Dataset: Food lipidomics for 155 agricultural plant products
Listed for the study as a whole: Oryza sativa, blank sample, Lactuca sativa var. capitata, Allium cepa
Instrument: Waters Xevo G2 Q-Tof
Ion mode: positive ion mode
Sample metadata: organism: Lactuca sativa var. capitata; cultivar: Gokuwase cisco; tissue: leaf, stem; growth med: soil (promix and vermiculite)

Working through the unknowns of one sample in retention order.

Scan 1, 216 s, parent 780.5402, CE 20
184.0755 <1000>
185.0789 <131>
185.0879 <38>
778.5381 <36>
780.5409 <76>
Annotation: Likely the lipid PC 36:6 (C44H76NO8P, [M+H]+). What was isolated is the M+2 isotope of that ion. Confidence 0.76.

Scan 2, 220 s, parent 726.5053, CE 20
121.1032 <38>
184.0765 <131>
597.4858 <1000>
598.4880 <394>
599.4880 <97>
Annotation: The ion is C40H73NO8P+.

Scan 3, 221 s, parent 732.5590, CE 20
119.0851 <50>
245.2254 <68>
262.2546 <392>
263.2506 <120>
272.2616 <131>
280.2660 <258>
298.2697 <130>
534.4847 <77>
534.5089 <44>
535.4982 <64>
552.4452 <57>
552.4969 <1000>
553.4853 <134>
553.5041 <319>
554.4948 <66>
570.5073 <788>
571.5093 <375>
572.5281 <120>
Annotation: Likely formula C40H77NO10 ([M+H]+, ion C40H78NO10+). Confidence 0.83.
Peaks:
572.5281: C34H70NO5+
570.5073: C34H68NO5+
554.4948: C37H64NO2+
552.4969: C34H66NO4+
552.4452: C29H62NO8+
534.4847: C34H64NO3+
262.2546: C18H32N+
245.2254: C18H29+
119.0851: C9H11+

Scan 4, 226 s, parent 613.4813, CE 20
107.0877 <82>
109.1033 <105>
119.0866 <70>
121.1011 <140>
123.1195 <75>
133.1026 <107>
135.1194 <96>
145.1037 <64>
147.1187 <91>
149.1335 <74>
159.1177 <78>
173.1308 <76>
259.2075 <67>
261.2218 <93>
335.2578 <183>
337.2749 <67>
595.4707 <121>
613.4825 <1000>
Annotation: Likely formula C39H64O5 ([M+H]+, ion C39H65O5+).

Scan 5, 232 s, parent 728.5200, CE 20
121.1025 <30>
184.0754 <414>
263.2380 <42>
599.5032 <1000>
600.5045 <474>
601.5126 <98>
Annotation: Ion formula probably C40H75NO8P+. Confidence 0.64.
Peaks:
599.5032: C39H67O4+
263.2380: C18H31O+
184.0754: C12H10NO+

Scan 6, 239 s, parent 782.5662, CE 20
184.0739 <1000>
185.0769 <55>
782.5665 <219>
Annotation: Likely formula C44H80NO8P ([M+H]+, ion C44H81NO8P+). Class: Glycerophospholipids. Confidence 0.89.
Peaks:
782.5665: precursor
184.0739: C5H15NO4P+

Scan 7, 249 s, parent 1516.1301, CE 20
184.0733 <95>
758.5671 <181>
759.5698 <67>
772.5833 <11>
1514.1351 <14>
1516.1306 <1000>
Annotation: The ion is C84H161N2O16P2+. Another ion of the same compound would help confirm this.

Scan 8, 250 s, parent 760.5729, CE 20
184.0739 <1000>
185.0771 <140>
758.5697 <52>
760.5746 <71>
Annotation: Likely the lipid PC 34:2 (C42H80NO8P, [M+H]+). What was isolated is the M+2 isotope of that ion. Confidence 0.75.
